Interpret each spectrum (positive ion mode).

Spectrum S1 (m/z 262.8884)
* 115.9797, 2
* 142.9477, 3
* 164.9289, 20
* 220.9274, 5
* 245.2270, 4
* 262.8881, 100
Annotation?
Reads as inorganic or metal-containing ion. (p = 0.65). It comes off at 0.5 min.

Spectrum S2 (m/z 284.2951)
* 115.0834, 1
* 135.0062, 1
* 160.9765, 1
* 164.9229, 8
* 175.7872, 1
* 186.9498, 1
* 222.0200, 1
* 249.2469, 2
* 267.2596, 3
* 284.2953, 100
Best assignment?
Best ion formula, uncertain: C18H38NO+. It comes off at 0.6 min.

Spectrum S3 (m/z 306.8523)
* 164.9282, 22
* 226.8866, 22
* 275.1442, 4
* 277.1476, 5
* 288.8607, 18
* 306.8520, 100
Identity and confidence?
Reads as inorganic or metal-containing ion. A better scan would help confirm this. (p = 0.78). It comes off at 0.7 min.

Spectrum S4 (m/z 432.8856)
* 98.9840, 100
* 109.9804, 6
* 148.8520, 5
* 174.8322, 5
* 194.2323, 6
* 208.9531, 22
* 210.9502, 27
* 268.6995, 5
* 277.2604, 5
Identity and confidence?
Reads as inorganic or metal-containing ion. (p = 0.80). It comes off at 0.9 min.

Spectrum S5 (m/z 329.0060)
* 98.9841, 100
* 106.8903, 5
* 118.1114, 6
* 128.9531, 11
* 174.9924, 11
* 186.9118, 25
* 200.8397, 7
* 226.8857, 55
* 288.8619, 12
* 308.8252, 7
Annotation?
Reads as inorganic or metal-containing ion. (p = 0.80). It comes off at 0.9 min.

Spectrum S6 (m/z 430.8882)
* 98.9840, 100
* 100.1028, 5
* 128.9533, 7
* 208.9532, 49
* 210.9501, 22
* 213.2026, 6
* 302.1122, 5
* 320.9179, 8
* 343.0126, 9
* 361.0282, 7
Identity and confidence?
Reads as inorganic or metal-containing ion. (p = 0.80). It comes off at 0.9 min.

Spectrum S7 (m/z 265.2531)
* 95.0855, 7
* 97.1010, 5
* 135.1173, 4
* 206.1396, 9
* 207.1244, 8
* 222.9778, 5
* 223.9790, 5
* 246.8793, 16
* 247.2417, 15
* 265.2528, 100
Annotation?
The ion is C18H33O+. It comes off at 1.0 min.

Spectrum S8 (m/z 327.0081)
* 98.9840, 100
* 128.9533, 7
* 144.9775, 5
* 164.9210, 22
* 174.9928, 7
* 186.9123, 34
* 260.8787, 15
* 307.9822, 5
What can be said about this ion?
Best ion formula, uncertain: C9H19Cl3O4P+. Class: Organic phosphoric acids and derivatives. (p = 0.57). It comes off at 1.0 min.
Chance of each structure for C9H18Cl3O4P [M+H]+: Tris(1-chloro-2-propyl)phosphate, CC(CCl)OP(=O)(OC(C)CCl)OC(C)CCl: 0.20 | something else: 0.80

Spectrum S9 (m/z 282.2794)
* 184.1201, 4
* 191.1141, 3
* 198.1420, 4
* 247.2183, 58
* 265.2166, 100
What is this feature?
The ion is C18H36NO+. A better scan would help confirm this. Some main peaks are unassigned, so the spectrum may be mixed. It comes off at 1.1 min.

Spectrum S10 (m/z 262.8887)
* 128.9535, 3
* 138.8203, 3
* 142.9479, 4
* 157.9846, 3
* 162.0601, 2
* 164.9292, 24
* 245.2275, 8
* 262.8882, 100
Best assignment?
Reads as inorganic or metal-containing ion. (p = 0.80). It comes off at 1.6 min.

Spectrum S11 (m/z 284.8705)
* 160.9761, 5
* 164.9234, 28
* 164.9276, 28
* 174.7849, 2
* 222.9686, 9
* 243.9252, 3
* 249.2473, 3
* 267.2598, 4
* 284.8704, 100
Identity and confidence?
Reads as inorganic or metal-containing ion. (p = 0.80). It comes off at 1.7 min.

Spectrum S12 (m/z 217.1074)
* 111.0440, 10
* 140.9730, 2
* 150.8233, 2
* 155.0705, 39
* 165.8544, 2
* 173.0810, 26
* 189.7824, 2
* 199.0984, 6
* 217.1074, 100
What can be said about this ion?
[M+H]+ of C10H16O5; best candidate, uncertain: Lactone G (AA-DEG), O=C1CCCCC(=O)OCCOCCO1. A better scan would help confirm this. (p = 0.55). It comes off at 1.8 min.
Chance of each structure: Lactone G (AA-DEG), O=C1CCCCC(=O)OCCOCCO1 as [M+H]+: 0.55 | bis(2-hydroxyethyl) hexanedioate, O=C(CCCCC(=O)OCCO)OCCO as [M+H-H2O]+: 0.05 | something else: 0.40
Annotated peaks: 111.0440 = C6H7O2+ | 155.0705 = C8H11O3+ (C2H6O2 lost) | 173.0810 = C8H13O4+ (C2H4O lost) | 217.1074 = C10H17O5+ (precursor)

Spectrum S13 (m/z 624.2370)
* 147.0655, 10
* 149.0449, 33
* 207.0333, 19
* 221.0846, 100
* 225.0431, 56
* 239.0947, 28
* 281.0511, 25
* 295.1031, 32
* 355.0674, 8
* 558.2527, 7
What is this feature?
Reads as siloxane background ion. (p = 0.95). It comes off at 1.8 min.

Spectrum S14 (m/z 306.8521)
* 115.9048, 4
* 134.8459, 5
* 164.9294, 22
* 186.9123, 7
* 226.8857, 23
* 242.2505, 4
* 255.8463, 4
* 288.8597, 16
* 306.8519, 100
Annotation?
Reads as inorganic or metal-containing ion. A better scan would help confirm this. (p = 0.78). It comes off at 1.8 min.

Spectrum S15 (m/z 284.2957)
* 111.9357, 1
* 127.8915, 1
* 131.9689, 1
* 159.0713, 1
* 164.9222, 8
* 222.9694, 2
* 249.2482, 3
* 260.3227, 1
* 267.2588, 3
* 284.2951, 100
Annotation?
Best ion formula, uncertain: C18H38NO+. It comes off at 1.8 min.

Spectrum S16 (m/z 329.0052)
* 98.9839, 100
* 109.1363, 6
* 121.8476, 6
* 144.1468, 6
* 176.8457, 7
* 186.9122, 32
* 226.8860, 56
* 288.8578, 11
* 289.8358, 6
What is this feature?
Reads as inorganic or metal-containing ion. (p = 0.80). It comes off at 2.0 min.

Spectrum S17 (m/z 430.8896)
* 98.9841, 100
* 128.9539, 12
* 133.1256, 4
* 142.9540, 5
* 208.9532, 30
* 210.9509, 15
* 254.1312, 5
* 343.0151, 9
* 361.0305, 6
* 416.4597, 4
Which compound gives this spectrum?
Reads as inorganic or metal-containing ion. (p = 0.80). It comes off at 2.2 min.

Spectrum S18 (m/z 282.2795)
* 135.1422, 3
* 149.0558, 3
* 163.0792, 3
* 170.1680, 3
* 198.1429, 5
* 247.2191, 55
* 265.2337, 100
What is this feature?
The ion is C18H36NO+. A better scan would help confirm this. Some main peaks are unassigned, so the spectrum may be mixed. It comes off at 2.2 min.

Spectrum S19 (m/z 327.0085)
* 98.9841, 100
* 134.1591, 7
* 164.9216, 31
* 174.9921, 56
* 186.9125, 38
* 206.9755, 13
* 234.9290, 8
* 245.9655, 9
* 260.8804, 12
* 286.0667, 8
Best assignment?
Best ion formula, uncertain: C9H19Cl3O4P+. Class: Organic phosphoric acids and derivatives. (p = 0.57). It comes off at 2.3 min.
Chance of each structure for C9H18Cl3O4P [M+H]+: Tris(1-chloro-2-propyl)phosphate, CC(CCl)OP(=O)(OC(C)CCl)OC(C)CCl: 0.20 | something else: 0.80

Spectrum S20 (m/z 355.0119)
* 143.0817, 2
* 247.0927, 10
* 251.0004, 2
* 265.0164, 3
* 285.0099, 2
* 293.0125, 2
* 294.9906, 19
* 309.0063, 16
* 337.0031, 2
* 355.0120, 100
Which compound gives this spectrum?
Losses from the precursor: CH2O2 to 309.0063, C2H4O2 to 294.9906. Fragments with one fitting formula: 143.0817 C6H11N2O2+. It comes off at 2.5 min.

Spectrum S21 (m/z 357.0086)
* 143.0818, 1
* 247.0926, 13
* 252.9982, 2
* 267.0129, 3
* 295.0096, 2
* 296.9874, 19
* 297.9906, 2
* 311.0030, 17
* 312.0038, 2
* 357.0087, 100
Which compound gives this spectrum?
Losses from the precursor: CH2O2 to 311.0030, C2H4O2 to 296.9874. Fragments with one fitting formula: 143.0818 C6H11N2O2+. It comes off at 2.6 min.

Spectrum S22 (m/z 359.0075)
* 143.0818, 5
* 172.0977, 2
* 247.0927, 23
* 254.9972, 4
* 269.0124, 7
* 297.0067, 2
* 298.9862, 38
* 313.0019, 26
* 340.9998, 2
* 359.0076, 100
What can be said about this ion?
Losses from the precursor: CH2O2 to 313.0019, C2H4O2 to 298.9862. Fragments with one fitting formula: 143.0818 C6H11N2O2+. It comes off at 2.6 min.

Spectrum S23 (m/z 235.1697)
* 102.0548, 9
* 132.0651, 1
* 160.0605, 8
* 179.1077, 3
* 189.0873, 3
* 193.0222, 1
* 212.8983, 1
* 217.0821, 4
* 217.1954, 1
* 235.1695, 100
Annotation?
Losses from the precursor: C4H8 to 179.1077. It comes off at 2.6 min.

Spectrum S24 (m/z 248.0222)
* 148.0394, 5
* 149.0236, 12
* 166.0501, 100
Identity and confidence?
Best ion formula, uncertain: C8H10NO6S+. (p = 0.83). It comes off at 2.8 min.
Annotated peaks: 148.0394 = C8H6NO2+ (H4O4S lost) | 149.0236 = C8H5O3+ (H5NO3S lost) | 166.0501 = C8H8NO3+ (H2O3S lost)

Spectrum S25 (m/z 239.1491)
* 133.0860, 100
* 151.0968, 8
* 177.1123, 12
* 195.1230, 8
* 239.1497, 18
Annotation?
[M+H]+ of C10H22O6; best candidate, uncertain: pentaethylene glycol, OCCOCCOCCOCCOCCO. Class: Organooxygen compounds. (p = 0.68). It comes off at 2.9 min.
Chance of each structure for C10H22O6 [M+H]+: pentaethylene glycol, OCCOCCOCCOCCOCCO: 0.68 | something else: 0.32
Annotated peaks: 133.0860 = C6H13O3+ | 151.0968 = C6H15O4+ (C4H8O2 lost) | 177.1123 = C8H17O4+ (C2H6O2 lost) | 195.1230 = C8H19O5+ (C2H4O lost) | 239.1497 = C10H23O6+ (precursor)

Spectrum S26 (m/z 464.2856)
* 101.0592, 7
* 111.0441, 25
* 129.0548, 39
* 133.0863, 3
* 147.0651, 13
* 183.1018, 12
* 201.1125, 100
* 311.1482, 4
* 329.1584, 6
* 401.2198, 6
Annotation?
C22H42NO9+; most likely C22H38O9 as [M+NH4]+. No structure assigned. (p = 0.83). It comes off at 2.9 min.
Annotated peaks: 101.0592 = C5H9O2+ | 111.0441 = C6H7O2+ | 129.0548 = C6H9O3+ | 147.0651 = C6H11O4+ | 183.1018 = C10H15O3+ | 201.1125 = C10H17O4+

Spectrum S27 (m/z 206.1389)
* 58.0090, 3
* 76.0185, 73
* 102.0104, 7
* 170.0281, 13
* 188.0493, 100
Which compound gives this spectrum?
The ion is C9H20NO4+. A better scan would help confirm this. Some main peaks are unassigned, so the spectrum may be mixed. It comes off at 3.0 min.

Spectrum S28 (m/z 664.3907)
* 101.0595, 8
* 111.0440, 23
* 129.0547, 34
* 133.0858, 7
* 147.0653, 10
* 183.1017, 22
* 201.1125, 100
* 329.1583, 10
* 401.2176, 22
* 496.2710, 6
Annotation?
C32H58NO13+; most likely C32H54O13 as [M+NH4]+. No structure assigned. (p = 0.70). It comes off at 3.2 min.
Annotated peaks: 101.0595 = C5H9O2+ | 111.0440 = C6H7O2+ | 129.0547 = C6H9O3+ | 133.0858 = C6H13O3+ | 147.0653 = C6H11O4+ | 183.1017 = C10H15O3+ | 201.1125 = C10H17O4+ | 329.1583 = C16H25O7+ | 401.2176 = C20H33O8+

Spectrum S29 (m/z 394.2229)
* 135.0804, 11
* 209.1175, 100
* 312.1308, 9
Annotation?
Likely Bisphenol A bis(2,3-dihydroxypropyl) ether, CC(C)(c1ccc(OCC(O)CO)cc1)c1ccc(OCC(O)CO)cc1 (C21H28O6, [M+NH4]+). (p = 0.80). It comes off at 3.2 min.
Chance of each structure for C21H28O6 [M+NH4]+: Bisphenol A bis(2,3-dihydroxypropyl) ether, CC(C)(c1ccc(OCC(O)CO)cc1)c1ccc(OCC(O)CO)cc1: 0.80 | something else: 0.20
Annotated peaks: 135.0804 = C9H11O+ | 209.1175 = C12H17O3+ (*C(C)(C)c1ccc(OCC(O)CO)cc1)

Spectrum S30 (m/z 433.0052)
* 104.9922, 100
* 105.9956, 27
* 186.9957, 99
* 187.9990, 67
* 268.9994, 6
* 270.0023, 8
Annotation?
Likely salt cluster ion: C10H15O10Na6+. (p = 0.68). It comes off at 3.3 min.

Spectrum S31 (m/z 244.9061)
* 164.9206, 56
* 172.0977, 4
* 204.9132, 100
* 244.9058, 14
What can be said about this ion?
Reads as inorganic or metal-containing ion. (p = 0.65). It comes off at 3.4 min.

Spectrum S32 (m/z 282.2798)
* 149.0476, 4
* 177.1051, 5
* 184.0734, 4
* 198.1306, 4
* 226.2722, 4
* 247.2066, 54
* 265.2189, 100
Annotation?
The ion is C18H36NO+. A better scan would help confirm this. Some main peaks are unassigned, so the spectrum may be mixed. It comes off at 3.5 min.

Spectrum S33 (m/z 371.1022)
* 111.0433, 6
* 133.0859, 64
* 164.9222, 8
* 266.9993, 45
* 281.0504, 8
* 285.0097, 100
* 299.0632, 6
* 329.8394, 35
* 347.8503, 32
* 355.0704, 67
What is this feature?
Reads as siloxane background ion. (p = 0.95). It comes off at 3.7 min.

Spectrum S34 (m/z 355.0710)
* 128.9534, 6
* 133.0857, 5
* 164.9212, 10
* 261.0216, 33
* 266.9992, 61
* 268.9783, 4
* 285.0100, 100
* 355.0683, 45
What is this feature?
Reads as siloxane background ion. (p = 0.95). It comes off at 3.7 min.

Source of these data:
Organism: Homo sapiens
Mass spectrometer: LTQ Orbitrap Velos
Preparation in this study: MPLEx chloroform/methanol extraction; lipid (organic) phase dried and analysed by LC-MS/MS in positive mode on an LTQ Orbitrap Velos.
Time: 12 hours
Method: lipidomics, positive mode
Treatment: icMERS-CoV infection
Material: Calu-3 2B4 cells
Dataset: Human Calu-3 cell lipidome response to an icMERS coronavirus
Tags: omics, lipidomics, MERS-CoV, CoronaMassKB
